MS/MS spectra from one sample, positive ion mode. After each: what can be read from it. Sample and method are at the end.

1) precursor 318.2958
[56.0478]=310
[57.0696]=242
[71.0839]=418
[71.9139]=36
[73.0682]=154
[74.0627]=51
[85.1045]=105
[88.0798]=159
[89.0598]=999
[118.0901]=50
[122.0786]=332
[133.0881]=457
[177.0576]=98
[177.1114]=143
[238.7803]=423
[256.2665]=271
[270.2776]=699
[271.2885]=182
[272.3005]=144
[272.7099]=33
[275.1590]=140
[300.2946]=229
Small ions: 89.0598 C4H9O2+, 71.0839 C5H11+, 57.0696 C4H9+, 56.0478 C3H6N+. Possible markers: 89.0598 (polyethylene glycol unit). Observed at 136 s.

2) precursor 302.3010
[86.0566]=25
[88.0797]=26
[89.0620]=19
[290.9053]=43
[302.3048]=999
The ion is C18H40NO2+. A better scan would help confirm this. Observed at 135 s.

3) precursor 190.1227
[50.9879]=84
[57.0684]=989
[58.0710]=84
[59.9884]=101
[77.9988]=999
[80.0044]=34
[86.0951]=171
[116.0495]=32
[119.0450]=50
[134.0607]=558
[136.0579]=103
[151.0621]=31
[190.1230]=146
Tentative composition C12H16NO+. Observed at 112 s.
Peaks: m/z 57.0684 C4H9+; m/z 86.0951 C5H12N+; m/z 134.0607 C8H8NO+; m/z 190.1230 C12H16NO+ (precursor)

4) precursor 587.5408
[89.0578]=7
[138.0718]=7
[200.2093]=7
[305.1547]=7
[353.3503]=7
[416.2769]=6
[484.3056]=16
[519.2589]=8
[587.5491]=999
The ion is C36H72N2NaO2+. This ion alone may not settle the call. Observed at 173 s.

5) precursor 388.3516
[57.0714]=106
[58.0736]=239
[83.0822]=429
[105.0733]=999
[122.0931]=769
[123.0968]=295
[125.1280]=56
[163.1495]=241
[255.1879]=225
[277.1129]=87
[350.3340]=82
The ion is C26H46NO+. A better scan would help confirm this. Much of the strong signal is not assigned to this ion. Observed at 197 s.

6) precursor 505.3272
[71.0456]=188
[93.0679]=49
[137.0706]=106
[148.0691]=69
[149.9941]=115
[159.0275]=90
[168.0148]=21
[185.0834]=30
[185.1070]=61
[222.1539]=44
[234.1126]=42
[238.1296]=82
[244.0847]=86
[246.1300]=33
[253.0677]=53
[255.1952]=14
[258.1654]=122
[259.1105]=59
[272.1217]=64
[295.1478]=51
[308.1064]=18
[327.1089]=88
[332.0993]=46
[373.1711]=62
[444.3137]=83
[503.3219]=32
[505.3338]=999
Tentative composition C24H50NaO9+. This ion alone may not settle the call. Observed at 110 s.

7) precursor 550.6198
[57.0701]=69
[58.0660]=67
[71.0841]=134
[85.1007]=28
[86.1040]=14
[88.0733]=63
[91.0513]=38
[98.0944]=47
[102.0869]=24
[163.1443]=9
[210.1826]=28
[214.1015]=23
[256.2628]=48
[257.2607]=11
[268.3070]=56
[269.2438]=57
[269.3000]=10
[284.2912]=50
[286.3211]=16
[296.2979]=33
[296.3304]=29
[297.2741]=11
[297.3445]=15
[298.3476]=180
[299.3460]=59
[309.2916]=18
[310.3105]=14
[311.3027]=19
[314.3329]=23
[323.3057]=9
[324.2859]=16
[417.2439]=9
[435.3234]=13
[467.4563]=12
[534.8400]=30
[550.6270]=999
Small ions: 85.1007 C6H13+, 71.0841 C5H11+, 58.0660 C3H8N+, 57.0701 C4H9+. Observed at 220 s.

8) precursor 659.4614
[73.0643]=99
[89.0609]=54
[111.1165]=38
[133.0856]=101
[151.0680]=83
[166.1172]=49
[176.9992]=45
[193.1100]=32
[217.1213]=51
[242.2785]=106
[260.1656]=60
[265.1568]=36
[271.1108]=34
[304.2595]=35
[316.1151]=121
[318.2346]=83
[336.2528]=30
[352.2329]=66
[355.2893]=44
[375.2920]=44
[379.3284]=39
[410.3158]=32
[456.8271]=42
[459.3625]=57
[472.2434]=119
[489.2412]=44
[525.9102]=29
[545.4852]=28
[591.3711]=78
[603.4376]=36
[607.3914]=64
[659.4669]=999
Small ions: 111.1165 C8H15+, 89.0609 C4H9O2+. Possible markers: 89.0609 (polyethylene glycol unit). Observed at 183 s.

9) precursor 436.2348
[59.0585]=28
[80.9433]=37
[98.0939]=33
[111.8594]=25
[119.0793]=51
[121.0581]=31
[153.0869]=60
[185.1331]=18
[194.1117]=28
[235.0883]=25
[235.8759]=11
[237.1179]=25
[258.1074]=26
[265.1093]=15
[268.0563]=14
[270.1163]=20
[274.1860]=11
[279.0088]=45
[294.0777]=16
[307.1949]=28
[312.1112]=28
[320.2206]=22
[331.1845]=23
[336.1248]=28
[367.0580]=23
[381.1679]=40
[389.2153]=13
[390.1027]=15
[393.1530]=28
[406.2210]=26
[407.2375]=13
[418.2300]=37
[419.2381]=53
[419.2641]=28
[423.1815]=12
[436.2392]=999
Losses from the precursor: C5H7NO3 to 307.1949. Small ions: 59.0585 C2H7N2+. Observed at 101 s.

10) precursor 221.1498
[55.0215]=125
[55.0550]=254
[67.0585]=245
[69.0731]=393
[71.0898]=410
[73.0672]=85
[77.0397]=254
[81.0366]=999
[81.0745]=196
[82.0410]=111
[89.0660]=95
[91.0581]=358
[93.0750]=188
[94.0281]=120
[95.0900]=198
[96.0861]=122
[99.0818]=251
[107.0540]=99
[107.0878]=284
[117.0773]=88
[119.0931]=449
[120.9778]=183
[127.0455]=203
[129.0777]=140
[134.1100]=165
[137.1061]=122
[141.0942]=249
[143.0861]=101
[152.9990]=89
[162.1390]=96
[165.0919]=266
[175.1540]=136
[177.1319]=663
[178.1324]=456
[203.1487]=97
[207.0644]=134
Small ions: 55.0550 C4H7+. Observed at 124 s.

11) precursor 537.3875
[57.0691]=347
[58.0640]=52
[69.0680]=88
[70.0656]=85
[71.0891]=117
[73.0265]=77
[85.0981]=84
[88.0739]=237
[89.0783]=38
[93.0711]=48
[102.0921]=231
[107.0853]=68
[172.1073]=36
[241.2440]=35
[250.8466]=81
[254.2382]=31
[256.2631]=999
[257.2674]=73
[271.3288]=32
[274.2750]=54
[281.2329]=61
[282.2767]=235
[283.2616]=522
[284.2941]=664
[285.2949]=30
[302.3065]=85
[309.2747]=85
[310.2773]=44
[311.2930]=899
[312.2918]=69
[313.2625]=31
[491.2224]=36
Candidate ion formulas, none certain: C30H53N2O6+, score 0.36. Small ions: 107.0853 C8H11+, 88.0739 C4H10NO+, 70.0656 C4H8N+, 58.0640 C3H8N+, 57.0691 C4H9+. Observed at 214 s.

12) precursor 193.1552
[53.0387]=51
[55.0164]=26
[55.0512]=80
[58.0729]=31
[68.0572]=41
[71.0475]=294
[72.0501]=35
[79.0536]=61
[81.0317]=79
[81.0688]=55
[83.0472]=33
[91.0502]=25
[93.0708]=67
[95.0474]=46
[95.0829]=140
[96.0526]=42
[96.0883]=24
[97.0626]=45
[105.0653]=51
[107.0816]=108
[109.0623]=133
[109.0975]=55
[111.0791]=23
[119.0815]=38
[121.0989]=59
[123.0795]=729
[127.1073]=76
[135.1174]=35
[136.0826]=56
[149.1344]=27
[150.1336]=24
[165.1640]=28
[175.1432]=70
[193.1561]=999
No confident match or formula. Observed at 128 s.

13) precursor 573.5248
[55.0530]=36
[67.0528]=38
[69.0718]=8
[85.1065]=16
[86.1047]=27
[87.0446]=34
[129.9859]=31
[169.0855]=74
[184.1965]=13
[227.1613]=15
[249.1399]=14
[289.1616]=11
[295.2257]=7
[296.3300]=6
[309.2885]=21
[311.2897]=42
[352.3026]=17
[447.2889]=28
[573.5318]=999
Small ions: 87.0446 C4H7O2+, 55.0530 C4H7+. Observed at 207 s.

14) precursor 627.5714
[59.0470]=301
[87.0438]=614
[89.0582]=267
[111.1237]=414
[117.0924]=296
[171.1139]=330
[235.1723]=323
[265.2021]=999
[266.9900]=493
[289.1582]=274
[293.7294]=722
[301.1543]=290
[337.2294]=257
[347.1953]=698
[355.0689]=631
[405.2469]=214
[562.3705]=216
Small ions: 89.0582 C4H9O2+, 87.0438 C4H7O2+. Possible markers: 89.0582 (polyethylene glycol unit). Observed at 203 s.

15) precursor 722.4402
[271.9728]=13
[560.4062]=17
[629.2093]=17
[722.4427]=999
Tentative composition C39H64NO11+. A better scan would help confirm this. Observed at 85 s.

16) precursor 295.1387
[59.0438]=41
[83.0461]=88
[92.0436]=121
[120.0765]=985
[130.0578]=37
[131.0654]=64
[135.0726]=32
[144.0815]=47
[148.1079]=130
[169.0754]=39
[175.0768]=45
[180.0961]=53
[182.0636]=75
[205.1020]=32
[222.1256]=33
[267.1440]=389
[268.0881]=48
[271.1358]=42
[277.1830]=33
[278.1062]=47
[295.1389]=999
Candidate ion formulas, none certain: C13H19N4O4+, score 0.15. Losses from the precursor: CO to 267.1440. Observed at 92 s.

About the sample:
Organism or sample type: Antarctic bacteria
Mass spectrometer: Agilent QTOF
Preparation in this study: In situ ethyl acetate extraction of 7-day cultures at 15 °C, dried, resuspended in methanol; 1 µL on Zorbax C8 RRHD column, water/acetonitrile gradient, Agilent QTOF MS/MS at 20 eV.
Treatment: sodium nitroprusside (SNP)
Medium: GYA
Study: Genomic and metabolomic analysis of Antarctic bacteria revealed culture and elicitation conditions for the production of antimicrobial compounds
